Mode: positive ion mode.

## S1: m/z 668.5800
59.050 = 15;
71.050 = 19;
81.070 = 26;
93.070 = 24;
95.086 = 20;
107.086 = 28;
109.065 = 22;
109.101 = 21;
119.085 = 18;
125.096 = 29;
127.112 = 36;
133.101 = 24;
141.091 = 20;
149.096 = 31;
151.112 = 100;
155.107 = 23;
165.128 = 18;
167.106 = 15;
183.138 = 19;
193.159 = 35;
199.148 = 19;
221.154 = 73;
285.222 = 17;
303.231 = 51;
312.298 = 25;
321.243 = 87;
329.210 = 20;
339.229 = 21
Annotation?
Formula candidates: C40H78NO6+ (score 0.36, explains 92%). Small ions: 165.128 C11H17O+, 155.107 C9H15O2+, 151.112 C10H15O+, 149.096 C10H13O+, 127.112 C8H15O+, 119.085 C9H11+, 109.101 C8H13+, 107.086 C8H11+, 95.086 C7H11+, 93.070 C7H9+, 81.070 C6H9+, 71.050 C4H7O+, 59.050 C3H7O+. RT 409 s.

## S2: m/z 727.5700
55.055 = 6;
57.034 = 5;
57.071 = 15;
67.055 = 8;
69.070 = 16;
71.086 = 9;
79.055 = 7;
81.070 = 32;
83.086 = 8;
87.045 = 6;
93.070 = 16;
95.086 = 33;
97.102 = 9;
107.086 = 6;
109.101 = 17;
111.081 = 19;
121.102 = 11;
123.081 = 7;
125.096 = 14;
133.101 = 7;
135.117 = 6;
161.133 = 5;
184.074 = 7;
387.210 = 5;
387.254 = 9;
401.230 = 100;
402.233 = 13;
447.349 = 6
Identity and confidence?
Small ions: 161.133 C12H17+, 135.117 C10H15+, 111.081 C7H11O+, 109.101 C8H13+, 107.086 C8H11+, 97.102 C7H13+, 95.086 C7H11+, 93.070 C7H9+, 87.045 C4H7O2+, 83.086 C6H11+, 81.070 C6H9+, 79.055 C6H7+, 71.086 C5H11+, 69.070 C5H9+, 67.055 C5H7+, 57.071 C4H9+, 57.034 C3H5O+, 55.055 C4H7+. RT 410 s.

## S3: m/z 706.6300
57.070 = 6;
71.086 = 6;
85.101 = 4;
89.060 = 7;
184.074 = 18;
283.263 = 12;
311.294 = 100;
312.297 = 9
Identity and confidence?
Small ions: 89.060 C4H9O2+, 71.086 C5H11+, 57.070 C4H9+. RT 410 s.

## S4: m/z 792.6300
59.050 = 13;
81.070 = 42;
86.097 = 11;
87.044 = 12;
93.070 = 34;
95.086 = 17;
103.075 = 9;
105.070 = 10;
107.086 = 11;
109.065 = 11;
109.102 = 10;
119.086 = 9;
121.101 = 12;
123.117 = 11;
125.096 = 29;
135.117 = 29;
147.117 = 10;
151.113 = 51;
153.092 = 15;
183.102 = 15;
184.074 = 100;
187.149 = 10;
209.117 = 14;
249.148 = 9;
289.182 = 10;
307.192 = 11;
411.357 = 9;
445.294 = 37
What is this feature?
Small ions: 153.092 C9H13O2+, 151.113 C10H15O+, 147.117 C11H15+, 135.117 C10H15+, 123.117 C9H15+, 119.086 C9H11+, 109.102 C8H13+, 109.065 C7H9O+, 107.086 C8H11+, 105.070 C8H9+, 95.086 C7H11+, 93.070 C7H9+, 87.044 C4H7O2+, 86.097 C5H12N+, 81.070 C6H9+, 59.050 C3H7O+. RT 411 s.

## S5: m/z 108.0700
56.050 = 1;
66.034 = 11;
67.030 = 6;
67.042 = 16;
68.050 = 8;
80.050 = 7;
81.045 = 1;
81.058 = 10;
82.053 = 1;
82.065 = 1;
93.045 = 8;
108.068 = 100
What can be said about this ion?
Small ions: 93.045 C5H5N2+, 81.045 C4H5N2+, 80.050 C5H6N+, 68.050 C4H6N+, 67.030 C3H3N2+, 66.034 C4H4N+. RT 411 s.

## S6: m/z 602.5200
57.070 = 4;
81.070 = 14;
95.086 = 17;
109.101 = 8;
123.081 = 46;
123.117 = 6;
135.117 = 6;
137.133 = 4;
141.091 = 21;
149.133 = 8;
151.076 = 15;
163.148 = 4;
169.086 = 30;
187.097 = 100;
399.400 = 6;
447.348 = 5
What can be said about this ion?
Small ions: 149.133 C11H17+, 141.091 C8H13O2+, 135.117 C10H15+, 123.117 C9H15+, 109.101 C8H13+, 95.086 C7H11+, 81.070 C6H9+. RT 411 s.

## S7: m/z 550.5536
55.055 = 3 C4H7+;
57.070 = 20 C4H9+;
58.066 = 1 C3H8N+;
59.050 = 1 C3H7O+;
67.055 = 6 C5H7+;
69.070 = 9 C5H9+;
71.086 = 19 C5H11+;
72.045 = 7 C3H6NO+;
81.070 = 17 C6H9+;
83.086 = 9 C6H11+;
85.101 = 14 C6H13+;
87.044 = 7 C4H7O2+;
95.086 = 20 C7H11+;
97.101 = 9 C7H13+;
109.101 = 12 C8H13+;
123.117 = 8 C9H15+;
137.133 = 3 C10H17+;
151.175 = 1;
208.035 = 2;
239.238 = 7 C16H31O+;
264.271 = 2;
267.268 = 3 C18H35O+;
281.247 = 2 C18H33O2+;
298.347 = 10 C20H44N+;
307.021 = 1;
367.117 = 2;
447.344 = 2;
550.555 = 100 C36H72NO2+ (precursor)
What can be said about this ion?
C36H72NO2+; most likely C36H71NO2 as [M+H]+. No structure assigned. (p = 0.74). RT 411 s.

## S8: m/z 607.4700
57.070 = 4 C4H9+;
59.050 = 33 C3H7O+;
81.070 = 5 C6H9+;
87.044 = 77 C4H7O2+;
95.086 = 7 C7H11+;
99.044 = 3 C5H7O2+;
117.091 = 4 C6H13O2+;
209.079 = 66;
303.372 = 4;
337.268 = 3;
459.239 = 4;
470.517 = 3;
607.471 = 100 C35H68KO5+ (precursor)
What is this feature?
Tentative composition C35H68KO5+. Another ion of the same compound would help confirm this. (p = 0.69). RT 412 s.

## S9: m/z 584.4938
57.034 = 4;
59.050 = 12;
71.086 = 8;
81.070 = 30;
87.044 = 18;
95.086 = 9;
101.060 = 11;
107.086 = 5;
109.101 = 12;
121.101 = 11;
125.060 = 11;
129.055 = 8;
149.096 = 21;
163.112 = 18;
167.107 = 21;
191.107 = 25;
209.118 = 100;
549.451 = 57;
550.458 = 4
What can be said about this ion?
Small ions: 125.060 C7H9O2+, 109.101 C8H13+, 101.060 C5H9O2+, 95.086 C7H11+, 87.044 C4H7O2+, 81.070 C6H9+, 71.086 C5H11+, 59.050 C3H7O+. RT 412 s.

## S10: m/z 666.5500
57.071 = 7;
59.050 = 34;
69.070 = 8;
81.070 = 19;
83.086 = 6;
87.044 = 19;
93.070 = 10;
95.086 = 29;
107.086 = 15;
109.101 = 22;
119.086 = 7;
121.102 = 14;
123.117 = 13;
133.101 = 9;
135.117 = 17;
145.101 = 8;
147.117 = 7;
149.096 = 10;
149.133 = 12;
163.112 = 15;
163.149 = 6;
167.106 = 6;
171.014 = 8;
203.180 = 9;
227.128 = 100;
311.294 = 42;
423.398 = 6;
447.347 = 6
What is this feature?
Formula candidates: C36H76NO9+ (score 0.48, explains 100%). Small ions: 163.149 C12H19+, 163.112 C11H15O+, 149.133 C11H17+, 149.096 C10H13O+, 147.117 C11H15+, 145.101 C11H13+, 135.117 C10H15+, 123.117 C9H15+, 119.086 C9H11+, 109.101 C8H13+, 107.086 C8H11+, 95.086 C7H11+, 93.070 C7H9+, 87.044 C4H7O2+, 83.086 C6H11+, 81.070 C6H9+, 69.070 C5H9+, 59.050 C3H7O+, 57.071 C4H9+. RT 413 s.

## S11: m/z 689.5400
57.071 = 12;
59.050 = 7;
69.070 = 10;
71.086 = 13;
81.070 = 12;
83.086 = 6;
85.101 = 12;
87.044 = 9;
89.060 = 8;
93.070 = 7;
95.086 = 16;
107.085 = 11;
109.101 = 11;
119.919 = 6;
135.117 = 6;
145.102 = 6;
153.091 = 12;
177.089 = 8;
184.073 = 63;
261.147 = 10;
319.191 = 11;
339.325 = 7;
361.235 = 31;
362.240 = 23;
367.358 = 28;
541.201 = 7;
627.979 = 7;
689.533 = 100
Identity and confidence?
Small ions: 145.102 C11H13+, 135.117 C10H15+, 109.101 C8H13+, 107.085 C8H11+, 95.086 C7H11+, 93.070 C7H9+, 89.060 C4H9O2+, 87.044 C4H7O2+, 85.101 C6H13+, 83.086 C6H11+, 81.070 C6H9+, 71.086 C5H11+, 69.070 C5H9+, 59.050 C3H7O+, 57.071 C4H9+. RT 413 s.

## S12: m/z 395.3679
57.071 = 24 C4H9+;
67.055 = 8 C5H7+;
69.070 = 25 C5H9+;
71.086 = 33 C5H11+;
81.070 = 58 C6H9+;
83.086 = 19 C6H11+;
85.101 = 23 C6H13+;
89.060 = 8;
93.070 = 24 C7H9+;
95.086 = 33 C7H11+;
97.101 = 21 C7H13+;
105.070 = 15 C8H9+;
107.086 = 22 C8H11+;
109.101 = 15 C8H13+;
111.117 = 9 C8H15+;
119.086 = 16 C9H11+;
123.117 = 9 C9H15+;
131.086 = 21 C10H11+;
133.101 = 51;
145.101 = 76 C11H13+;
147.117 = 31 C11H15+;
157.102 = 8 C12H13+;
159.117 = 52 C12H15+;
161.133 = 8 C12H17+;
173.133 = 9 C13H17+;
199.148 = 7 C15H19+;
213.164 = 8 C16H21+;
395.368 = 100 C29H47+ (precursor)
What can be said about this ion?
C29H47+; most likely C29H50O2 as [M+H-2H2O]+. No structure assigned. Likely class: Steroids and steroid derivatives. (p = 0.86). RT 414 s.

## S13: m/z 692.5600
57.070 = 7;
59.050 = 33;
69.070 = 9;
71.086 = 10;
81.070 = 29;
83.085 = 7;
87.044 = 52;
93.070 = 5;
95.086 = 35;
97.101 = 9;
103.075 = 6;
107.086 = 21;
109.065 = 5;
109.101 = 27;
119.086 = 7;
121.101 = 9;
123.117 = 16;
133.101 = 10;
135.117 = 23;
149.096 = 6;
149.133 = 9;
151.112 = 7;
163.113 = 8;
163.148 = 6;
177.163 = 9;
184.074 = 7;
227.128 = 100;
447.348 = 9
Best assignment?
Formula candidates: C38H79NO7P+ (score 0.51, explains 100%); C45H74NO4+ (score 0.47, explains 100%). Top candidate: [M+H]+ of C38H78NO7P. If C38H79NO7P+: fragments: 227.128 C12H19O4+, 184.074 C5H15NO4P+, 177.163 C13H21+, 163.148 C12H19+, 163.113 C11H15O+, 151.112 C10H15O+, 149.133 C11H17+, 149.096 C10H13O+, 135.117 C10H15+, 123.117 C9H15+, 119.086 C9H11+, 109.101 C8H13+, 109.065 C7H9O+, 107.086 C8H11+, 103.075 C5H11O2+, 97.101 C7H13+, 95.086 C7H11+, 93.070 C7H9+, 87.044 C4H7O2+, 83.085 C6H11+, 81.070 C6H9+, 71.086 C5H11+, 69.070 C5H9+, 59.050 C3H7O+, 57.070 C4H9+. RT 416 s.

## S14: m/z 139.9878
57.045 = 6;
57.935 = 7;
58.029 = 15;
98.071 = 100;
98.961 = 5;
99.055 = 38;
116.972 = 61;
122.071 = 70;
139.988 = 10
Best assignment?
Reads as inorganic or metal-containing ion. This scan alone may not settle the call. (p = 0.78). RT 416 s.

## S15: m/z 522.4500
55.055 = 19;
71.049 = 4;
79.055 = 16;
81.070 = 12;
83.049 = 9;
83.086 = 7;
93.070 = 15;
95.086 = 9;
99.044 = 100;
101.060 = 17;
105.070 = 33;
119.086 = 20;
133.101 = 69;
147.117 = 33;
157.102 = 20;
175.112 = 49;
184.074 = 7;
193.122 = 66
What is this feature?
Formula candidates: C32H60NO4+ (score 0.63, explains 100%). If C32H60NO4+: assigned ions: 193.122 C12H17O2+, 175.112 C12H15O+, 157.102 C12H13+, 147.117 C11H15+, 119.086 C9H11+, 105.070 C8H9+, 101.060 C5H9O2+, 99.044 C5H7O2+, 95.086 C7H11+, 93.070 C7H9+, 83.086 C6H11+, 83.049 C5H7O+, 81.070 C6H9+, 79.055 C6H7+, 71.049 C4H7O+, 55.055 C4H7+. RT 416 s.

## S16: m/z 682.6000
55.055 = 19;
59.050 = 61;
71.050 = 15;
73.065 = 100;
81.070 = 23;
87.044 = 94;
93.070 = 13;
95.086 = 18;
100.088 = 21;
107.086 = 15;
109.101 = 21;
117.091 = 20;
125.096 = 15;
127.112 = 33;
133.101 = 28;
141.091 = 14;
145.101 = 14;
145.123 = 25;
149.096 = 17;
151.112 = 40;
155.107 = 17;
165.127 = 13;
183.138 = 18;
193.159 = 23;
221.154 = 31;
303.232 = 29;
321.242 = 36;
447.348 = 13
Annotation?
Formula candidates: C41H80NO6+ (score 0.64, explains 100%). Top candidate: [M+NH4]+ of C41H76O6. If C41H80NO6+: fragments: 321.242 C20H33O3+, 303.232 C20H31O2+, 221.154 C14H21O2+, 193.159 C13H21O+, 183.138 C11H19O2+, 165.127 C11H17O+, 155.107 C9H15O2+, 151.112 C10H15O+, 149.096 C10H13O+, 145.123 C8H17O2+, 145.101 C11H13+, 141.091 C8H13O2+, 127.112 C8H15O+, 117.091 C6H13O2+, 109.101 C8H13+, 107.086 C8H11+, 95.086 C7H11+, 93.070 C7H9+, 87.044 C4H7O2+, 81.070 C6H9+, 73.065 C4H9O+, 71.050 C4H7O+, 59.050 C3H7O+, 55.055 C4H7+. RT 417 s.

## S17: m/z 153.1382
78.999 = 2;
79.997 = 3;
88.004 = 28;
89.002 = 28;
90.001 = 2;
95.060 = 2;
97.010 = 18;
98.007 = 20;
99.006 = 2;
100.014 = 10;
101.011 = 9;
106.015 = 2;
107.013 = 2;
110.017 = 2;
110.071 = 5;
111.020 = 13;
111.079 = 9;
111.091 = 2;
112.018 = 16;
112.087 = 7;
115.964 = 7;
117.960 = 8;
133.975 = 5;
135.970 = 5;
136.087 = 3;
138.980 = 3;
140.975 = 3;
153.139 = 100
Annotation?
Tentative composition C9H17N2+. This spectrum alone may not be enough to confirm it. Some main peaks are unassigned, so the spectrum may be mixed. RT 419 s.

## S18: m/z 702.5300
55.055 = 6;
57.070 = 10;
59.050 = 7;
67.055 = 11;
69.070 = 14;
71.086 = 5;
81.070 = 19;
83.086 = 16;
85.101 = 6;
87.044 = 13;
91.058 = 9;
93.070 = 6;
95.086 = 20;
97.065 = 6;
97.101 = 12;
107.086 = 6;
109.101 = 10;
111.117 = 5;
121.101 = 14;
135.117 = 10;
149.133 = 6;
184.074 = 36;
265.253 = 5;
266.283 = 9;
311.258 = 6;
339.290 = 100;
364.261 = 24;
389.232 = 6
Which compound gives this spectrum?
Small ions: 149.133 C11H17+, 135.117 C10H15+, 111.117 C8H15+, 109.101 C8H13+, 107.086 C8H11+, 97.101 C7H13+, 97.065 C6H9O+, 95.086 C7H11+, 93.070 C7H9+, 87.044 C4H7O2+, 85.101 C6H13+, 83.086 C6H11+, 81.070 C6H9+, 71.086 C5H11+, 69.070 C5H9+, 67.055 C5H7+, 59.050 C3H7O+, 57.070 C4H9+, 55.055 C4H7+. RT 420 s.

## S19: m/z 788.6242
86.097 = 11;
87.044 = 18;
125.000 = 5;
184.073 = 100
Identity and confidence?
Small ions: 87.044 C4H7O2+, 86.097 C5H12N+. RT 420 s.

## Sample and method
Source: Homo sapiens
MS platform: Q Exactive
Study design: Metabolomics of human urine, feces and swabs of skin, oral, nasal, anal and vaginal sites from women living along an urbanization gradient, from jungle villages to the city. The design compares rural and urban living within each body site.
Clinical group: healthy
Method: C18 positive ESI, Q Exactive
Material: arm skin
Extract: ethanol-water (9:1)
Project: Amerindians UrbanizationGradient
Tags: feces, urine, skin, urban
MassIVE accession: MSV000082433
